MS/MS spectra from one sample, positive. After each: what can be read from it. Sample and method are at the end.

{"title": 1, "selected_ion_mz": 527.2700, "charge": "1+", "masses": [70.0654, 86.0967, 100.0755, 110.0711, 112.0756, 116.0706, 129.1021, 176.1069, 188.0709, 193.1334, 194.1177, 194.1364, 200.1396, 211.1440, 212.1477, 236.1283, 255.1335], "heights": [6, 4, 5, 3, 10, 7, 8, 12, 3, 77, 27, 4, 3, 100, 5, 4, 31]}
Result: By mass alone: 129.1021 C6H13N2O+, 116.0706 C5H10NO2+, 112.0756 C6H10NO+, 100.0755 C5H10NO+, 70.0654 C4H8N+. Tentative formulas, best first: C24H39N4O9+ (93% of fragment height). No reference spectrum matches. Eluted at 0.8 min.

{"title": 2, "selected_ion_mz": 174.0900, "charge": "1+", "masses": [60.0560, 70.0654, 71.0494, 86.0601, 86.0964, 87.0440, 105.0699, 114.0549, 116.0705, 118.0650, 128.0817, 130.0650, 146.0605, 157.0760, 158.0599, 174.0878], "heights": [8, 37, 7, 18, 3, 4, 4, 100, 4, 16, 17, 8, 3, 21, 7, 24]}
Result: Ion C6H12N3O3+, likely [M+H]+ of C6H11N3O3; structure open. (p = 0.83). Eluted at 0.8 min.
Peak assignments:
- 70.0654 C4H8N+
- 71.0494 C4H7O+
- 86.0601 C4H8NO+ (loss of C2H4N2O2)
- 87.0440 C4H7O2+ (loss of C2H5N3O)
- 114.0549 C5H8NO2+ (loss of CH4N2O)
- 116.0705 C5H10NO2+ (loss of CH2N2O)
- 128.0817 C5H10N3O+ (loss of CH2O2)
- 174.0878 C6H12N3O3+ precursor

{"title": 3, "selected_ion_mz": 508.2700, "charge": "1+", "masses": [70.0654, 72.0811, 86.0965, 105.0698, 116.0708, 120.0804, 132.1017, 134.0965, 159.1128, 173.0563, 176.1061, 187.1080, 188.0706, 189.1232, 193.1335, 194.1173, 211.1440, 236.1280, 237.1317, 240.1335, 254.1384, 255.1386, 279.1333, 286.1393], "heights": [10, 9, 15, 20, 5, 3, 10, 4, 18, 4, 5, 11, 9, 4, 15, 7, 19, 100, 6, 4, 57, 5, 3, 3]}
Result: By mass alone: 159.1128 C7H15N2O2+, 132.1017 C6H14NO2+, 105.0698 C8H9+, 86.0965 C5H12N+, 72.0811 C4H10N+, 70.0654 C4H8N+. Often a marker: 86.0965 (leucine or isoleucine immonium); isomers are possible. Formula: undetermined. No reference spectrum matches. Eluted at 0.9 min.

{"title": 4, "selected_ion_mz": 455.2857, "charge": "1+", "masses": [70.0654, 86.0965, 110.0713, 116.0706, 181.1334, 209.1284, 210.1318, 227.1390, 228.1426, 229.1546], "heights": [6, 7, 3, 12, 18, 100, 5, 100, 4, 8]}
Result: By mass alone: 116.0706 C5H10NO2+, 86.0965 C5H12N+, 70.0654 C4H8N+. Tentative formulas, best first: C22H39N4O6+ (96% of fragment height). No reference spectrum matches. Eluted at 0.9 min.

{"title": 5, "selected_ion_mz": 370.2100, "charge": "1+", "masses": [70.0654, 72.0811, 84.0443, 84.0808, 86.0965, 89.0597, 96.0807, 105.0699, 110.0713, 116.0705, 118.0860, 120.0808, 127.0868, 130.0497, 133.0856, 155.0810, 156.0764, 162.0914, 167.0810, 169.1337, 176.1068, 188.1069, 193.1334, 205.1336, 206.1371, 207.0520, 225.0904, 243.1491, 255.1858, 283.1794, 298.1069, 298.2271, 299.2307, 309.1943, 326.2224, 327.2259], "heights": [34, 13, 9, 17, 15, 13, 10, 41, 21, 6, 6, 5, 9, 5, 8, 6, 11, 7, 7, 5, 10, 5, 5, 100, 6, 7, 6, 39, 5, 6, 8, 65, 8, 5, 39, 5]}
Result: By mass alone: 156.0764 C6H10N3O2+, 133.0856 C6H13O3+, 130.0497 C5H8NO3+, 127.0868 C6H11N2O+, 120.0808 C8H10N+, 118.0860 C5H12NO2+, 116.0705 C5H10NO2+, 110.0713 C5H8N3+, 105.0699 C8H9+, 96.0807 C6H10N+, 89.0597 C4H9O2+, 86.0965 C5H12N+, 84.0808 C5H10N+, 84.0443 C4H6NO+, 72.0811 C4H10N+, 70.0654 C4H8N+. Often a marker: 110.0713 (histidine immonium), 86.0965 (leucine or isoleucine immonium), 84.0808 (lysine or pipecolate immonium); isomers are possible. Formula: undetermined. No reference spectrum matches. Eluted at 0.9 min.

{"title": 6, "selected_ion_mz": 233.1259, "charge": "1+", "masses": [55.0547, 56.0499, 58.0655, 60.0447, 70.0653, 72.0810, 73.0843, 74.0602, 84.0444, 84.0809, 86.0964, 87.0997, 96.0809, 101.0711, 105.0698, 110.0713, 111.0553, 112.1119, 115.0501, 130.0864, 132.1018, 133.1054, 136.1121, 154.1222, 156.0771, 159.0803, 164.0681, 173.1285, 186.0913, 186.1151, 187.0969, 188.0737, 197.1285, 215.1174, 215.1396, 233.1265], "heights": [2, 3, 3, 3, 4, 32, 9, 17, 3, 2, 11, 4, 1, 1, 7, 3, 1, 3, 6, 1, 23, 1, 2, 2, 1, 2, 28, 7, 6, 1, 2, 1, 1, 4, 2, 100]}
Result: Ion C11H18N2NaO2+, likely [M+Na]+ of C11H18N2O2; structure open. Another ion of the same compound would help confirm this. (p = 0.90). Eluted at 0.9 min.
Peak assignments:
- 55.0547 C4H7+
- 56.0499 C3H6N+
- 58.0655 C3H8N+
- 60.0447 C2H6NO+
- 70.0653 C4H8N+
- 72.0810 C4H10N+
- 74.0602 C3H8NO+
- 84.0444 C4H6NO+
- 84.0809 C5H10N+
- 86.0964 C5H12N+
- 96.0809 C6H10N+
- 101.0711 C4H9N2O+
- 105.0698 C8H9+
- 112.1119 C7H14N+
- 115.0501 C4H7N2O2+
- 130.0864 C6H12NO2+
- 132.1018 C6H14NO2+
- 136.1121 C9H14N+ (loss of C2H4NNaO2)
- 154.1222 C9H16NO+ (loss of C2H2NNaO)
- 159.0803 C11H11O+ (loss of H7N2NaO)
- 164.0681 C7H11NNaO2+ (loss of C4H7N)
- 173.1285 C8H17N2O2+ (loss of C3HNa)
- 197.1285 C10H17N2O2+ (loss of CHNa)
- 233.1265 C11H18N2NaO2+ precursor

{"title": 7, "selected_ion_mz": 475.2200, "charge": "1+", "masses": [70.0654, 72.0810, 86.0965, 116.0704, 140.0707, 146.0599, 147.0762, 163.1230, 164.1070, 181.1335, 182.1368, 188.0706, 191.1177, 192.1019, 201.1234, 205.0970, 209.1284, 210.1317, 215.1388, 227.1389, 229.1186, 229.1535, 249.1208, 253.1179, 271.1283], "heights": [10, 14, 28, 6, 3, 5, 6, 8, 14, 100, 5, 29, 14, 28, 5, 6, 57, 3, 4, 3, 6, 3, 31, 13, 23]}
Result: By mass alone: 164.1070 C10H14NO+, 163.1230 C10H15N2+, 147.0762 C5H11N2O3+, 116.0704 C5H10NO2+, 86.0965 C5H12N+, 72.0810 C4H10N+, 70.0654 C4H8N+. Often a marker: 86.0965 (leucine or isoleucine immonium); isomers are possible. Tentative formulas, best first: C21H36N2O8P+ (97% of fragment height); C26H32N2NaO5+ (97% of fragment height). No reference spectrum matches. Eluted at 0.9 min.

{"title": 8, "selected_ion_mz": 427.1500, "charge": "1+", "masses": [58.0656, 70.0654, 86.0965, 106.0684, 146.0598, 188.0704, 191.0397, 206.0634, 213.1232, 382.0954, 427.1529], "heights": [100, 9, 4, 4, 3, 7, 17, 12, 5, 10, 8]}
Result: Best ion formula, uncertain: C19H27N2O7S+. (p = 0.53). Eluted at 1.0 min.
Peak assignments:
- 58.0656 C3H8N+
- 70.0654 C4H8N+
- 188.0704 C11H10NO2+
- 191.0397 C10H9NOS+•
- 206.0634 C11H12NOS+
- 213.1232 C10H17N2O3+
- 382.0954 C17H20NO7S+ (loss of C2H7N)
- 427.1529 C19H27N2O7S+ precursor

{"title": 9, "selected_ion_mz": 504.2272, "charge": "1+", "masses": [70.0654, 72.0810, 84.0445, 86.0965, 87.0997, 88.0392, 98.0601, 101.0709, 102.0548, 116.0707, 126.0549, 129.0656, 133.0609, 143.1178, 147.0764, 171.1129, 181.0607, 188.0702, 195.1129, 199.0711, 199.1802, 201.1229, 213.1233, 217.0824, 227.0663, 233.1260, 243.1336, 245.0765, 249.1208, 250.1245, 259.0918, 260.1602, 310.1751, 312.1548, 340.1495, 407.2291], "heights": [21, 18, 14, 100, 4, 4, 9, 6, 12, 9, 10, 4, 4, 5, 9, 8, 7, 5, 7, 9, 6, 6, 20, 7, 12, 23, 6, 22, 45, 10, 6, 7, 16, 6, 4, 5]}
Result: By mass alone: 171.1129 C8H15N2O2+, 147.0764 C5H11N2O3+, 143.1178 C7H15N2O+, 126.0549 C6H8NO2+, 116.0707 C5H10NO2+, 102.0548 C4H8NO2+, 101.0709 C4H9N2O+, 98.0601 C5H8NO+, 86.0965 C5H12N+, 84.0445 C4H6NO+, 72.0810 C4H10N+, 70.0654 C4H8N+. Often a marker: 86.0965 (leucine or isoleucine immonium), 70.0654 (proline immonium); isomers are possible. Formula: undetermined. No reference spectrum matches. Eluted at 1.0 min.

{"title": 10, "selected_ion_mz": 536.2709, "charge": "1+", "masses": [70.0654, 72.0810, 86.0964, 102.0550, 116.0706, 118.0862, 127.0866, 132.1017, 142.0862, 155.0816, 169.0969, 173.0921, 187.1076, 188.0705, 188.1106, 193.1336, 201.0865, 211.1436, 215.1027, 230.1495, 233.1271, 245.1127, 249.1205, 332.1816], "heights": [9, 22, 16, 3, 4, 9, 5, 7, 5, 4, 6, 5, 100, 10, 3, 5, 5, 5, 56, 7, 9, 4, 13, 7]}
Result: By mass alone: 173.0921 C7H13N2O3+, 169.0969 C8H13N2O2+, 142.0862 C7H12NO2+, 132.1017 C6H14NO2+, 127.0866 C6H11N2O+, 118.0862 C5H12NO2+, 86.0964 C5H12N+, 72.0810 C4H10N+, 70.0654 C4H8N+. Often a marker: 86.0964 (leucine or isoleucine immonium); isomers are possible. Tentative formulas, best first: C25H38N5O8+ (100% of fragment height). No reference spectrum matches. Eluted at 1.0 min.

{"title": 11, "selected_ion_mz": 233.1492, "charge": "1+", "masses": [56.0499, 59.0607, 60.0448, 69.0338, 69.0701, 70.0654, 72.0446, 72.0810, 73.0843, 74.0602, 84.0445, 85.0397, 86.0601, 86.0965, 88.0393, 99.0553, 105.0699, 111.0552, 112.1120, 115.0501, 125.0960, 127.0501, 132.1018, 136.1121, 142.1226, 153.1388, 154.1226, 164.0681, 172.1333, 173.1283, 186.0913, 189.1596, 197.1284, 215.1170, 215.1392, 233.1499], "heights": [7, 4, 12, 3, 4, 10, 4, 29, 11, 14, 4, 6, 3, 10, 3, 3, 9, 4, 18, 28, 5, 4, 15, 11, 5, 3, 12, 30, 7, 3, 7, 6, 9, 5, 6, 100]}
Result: Best ion formula, uncertain: C10H21N2O4+. (p = 0.83). Eluted at 1.0 min.
Peak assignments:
- 56.0499 C3H6N+
- 59.0607 C2H7N2+
- 60.0448 C2H6NO+
- 69.0338 C4H5O+
- 69.0701 C5H9+
- 70.0654 C4H8N+
- 72.0446 C3H6NO+
- 72.0810 C4H10N+
- 74.0602 C3H8NO+
- 84.0445 C4H6NO+
- 85.0397 C3H5N2O+
- 86.0601 C4H8NO+
- 86.0965 C5H12N+
- 88.0393 C3H6NO2+
- 99.0553 C4H7N2O+
- 105.0699 C8H9+
- 111.0552 C5H7N2O+
- 112.1120 C7H14N+
- 115.0501 C4H7N2O2+
- 125.0960 C8H13O+
- 127.0501 C5H7N2O2+
- 132.1018 C6H14NO2+
- 136.1121 C9H14N+ (loss of CH7NO4)
- 142.1226 C8H16NO+ (loss of C2H5NO3)
- 153.1388 C9H17N2+ (loss of CH4O4)
- 154.1226 C9H16NO+ (loss of CH5NO3)
- 172.1333 C9H18NO2+ (loss of CH3NO2)
- 173.1283 C8H17N2O2+ (loss of C2H4O2)
- 189.1596 C9H21N2O2+ (loss of CO2)
- 197.1284 C10H17N2O2+ (loss of 2 H2O)
- 215.1392 C10H19N2O3+ (loss of H2O)
- 233.1499 C10H21N2O4+ precursor

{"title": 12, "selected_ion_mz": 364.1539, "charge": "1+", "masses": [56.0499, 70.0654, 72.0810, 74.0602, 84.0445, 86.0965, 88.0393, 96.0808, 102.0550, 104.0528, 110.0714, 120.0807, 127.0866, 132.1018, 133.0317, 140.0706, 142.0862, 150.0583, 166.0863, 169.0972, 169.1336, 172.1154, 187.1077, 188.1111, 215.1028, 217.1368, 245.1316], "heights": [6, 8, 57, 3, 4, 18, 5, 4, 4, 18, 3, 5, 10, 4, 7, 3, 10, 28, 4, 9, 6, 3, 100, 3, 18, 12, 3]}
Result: [M+H]+ of C14H25N3O6S; a weak lead is Val-Asp-Met, CSCCC(NC(=O)C(CC(=O)O)NC(=O)C(N)C(C)C)C(=O)O or something close to it. (p = 0.55). Eluted at 1.0 min.
Peak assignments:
- 56.0499 C3H6N+
- 70.0654 C4H8N+
- 72.0810 C4H10N+
- 86.0965 C5H12N+
- 88.0393 C3H6NO2+
- 96.0808 C6H10N+
- 104.0528 C4H10NS+
- 120.0807 C8H10N+
- 127.0866 C6H11N2O+
- 132.1018 C6H14NO2+
- 133.0317 C5H9O2S+
- 142.0862 C7H12NO2+
- 150.0583 C5H12NO2S+
- 169.0972 C8H13N2O2+
- 169.1336 C9H17N2O+
- 187.1077 C8H15N2O3+
- 215.1028 C9H15N2O4+
- 217.1368 C10H21N2OS+
Possible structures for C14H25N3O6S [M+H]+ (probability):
- Val-Asp-Met, CSCCC(NC(=O)C(CC(=O)O)NC(=O)C(N)C(C)C)C(=O)O 0.55
- none of these 0.45

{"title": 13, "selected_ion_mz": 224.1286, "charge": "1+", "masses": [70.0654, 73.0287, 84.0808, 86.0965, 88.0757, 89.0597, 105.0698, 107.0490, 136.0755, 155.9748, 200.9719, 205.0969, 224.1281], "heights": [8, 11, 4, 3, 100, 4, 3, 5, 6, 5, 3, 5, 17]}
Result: Best ion formula, uncertain: C12H18NO3+. This scan alone may not settle the call. (p = 0.76). Eluted at 1.1 min.
Peak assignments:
- 70.0654 C4H8N+
- 73.0287 C3H5O2+
- 88.0757 C4H10NO+
- 107.0490 C7H7O+
- 136.0755 C8H10NO+ (loss of C4H8O2)
- 224.1281 C12H18NO3+ precursor

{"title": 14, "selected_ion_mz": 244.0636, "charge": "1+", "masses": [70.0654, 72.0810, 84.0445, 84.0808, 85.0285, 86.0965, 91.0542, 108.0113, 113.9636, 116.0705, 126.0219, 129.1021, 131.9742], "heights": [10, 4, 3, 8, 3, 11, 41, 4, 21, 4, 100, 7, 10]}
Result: [M+H]+ of C10H13NO4S; best candidate, uncertain: phenylacetyltaurine, O=C(Cc1ccccc1)NCCS(=O)(=O)O. (p = 0.63). Eluted at 1.1 min.
Peak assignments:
- 70.0654 C4H8N+
- 72.0810 C4H10N+
- 84.0808 C5H10N+
- 91.0542 C7H7+
- 113.9636 C3NO2S+
- 116.0705 C5H10NO2+
- 126.0219 C2H8NO3S+
- 131.9742 C3H2NO3S+
Possible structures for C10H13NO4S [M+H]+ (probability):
- phenylacetyltaurine, O=C(Cc1ccccc1)NCCS(=O)(=O)O 0.63
- none of these 0.37

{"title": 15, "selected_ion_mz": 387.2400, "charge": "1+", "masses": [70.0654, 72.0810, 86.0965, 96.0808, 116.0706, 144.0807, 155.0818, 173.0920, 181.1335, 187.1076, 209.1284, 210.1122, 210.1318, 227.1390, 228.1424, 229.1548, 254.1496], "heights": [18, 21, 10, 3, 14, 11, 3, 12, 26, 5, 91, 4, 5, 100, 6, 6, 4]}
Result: By mass alone: 173.0920 C7H13N2O3+, 144.0807 C10H10N+, 116.0706 C5H10NO2+, 86.0965 C5H12N+, 72.0810 C4H10N+, 70.0654 C4H8N+. Often a marker: 70.0654 (proline immonium); isomers are possible. Formula: undetermined. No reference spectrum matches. Eluted at 1.2 min.

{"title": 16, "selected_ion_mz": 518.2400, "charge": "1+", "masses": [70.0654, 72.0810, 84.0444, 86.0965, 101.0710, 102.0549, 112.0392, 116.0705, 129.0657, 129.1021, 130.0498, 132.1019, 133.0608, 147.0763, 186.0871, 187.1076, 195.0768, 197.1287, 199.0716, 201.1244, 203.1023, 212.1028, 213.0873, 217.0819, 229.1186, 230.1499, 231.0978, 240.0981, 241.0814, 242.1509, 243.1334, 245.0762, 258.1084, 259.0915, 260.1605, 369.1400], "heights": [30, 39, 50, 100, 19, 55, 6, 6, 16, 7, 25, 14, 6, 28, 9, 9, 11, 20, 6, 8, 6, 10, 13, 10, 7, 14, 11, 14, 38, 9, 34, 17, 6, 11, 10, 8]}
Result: By mass alone: 147.0763 C5H11N2O3+, 132.1019 C6H14NO2+, 130.0498 C5H8NO3+, 129.1021 C6H13N2O+, 129.0657 C5H9N2O2+, 116.0705 C5H10NO2+, 112.0392 C5H6NO2+, 102.0549 C4H8NO2+, 101.0710 C4H9N2O+, 86.0965 C5H12N+, 84.0444 C4H6NO+, 72.0810 C4H10N+, 70.0654 C4H8N+. Often a marker: 86.0965 (leucine or isoleucine immonium), 84.0444 (glutamate or glutamine fragment), 70.0654 (proline immonium); isomers are possible. Formula: undetermined. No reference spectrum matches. Eluted at 1.2 min.

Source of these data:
Source given for the study: environmental samples
MS platform: Q Exactive
Study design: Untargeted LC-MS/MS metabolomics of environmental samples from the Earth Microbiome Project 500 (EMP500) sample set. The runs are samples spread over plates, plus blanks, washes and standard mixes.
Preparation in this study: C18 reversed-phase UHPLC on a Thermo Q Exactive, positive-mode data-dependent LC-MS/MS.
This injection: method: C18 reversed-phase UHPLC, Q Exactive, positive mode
Dataset: EMP 500 Metabolomics
Keywords: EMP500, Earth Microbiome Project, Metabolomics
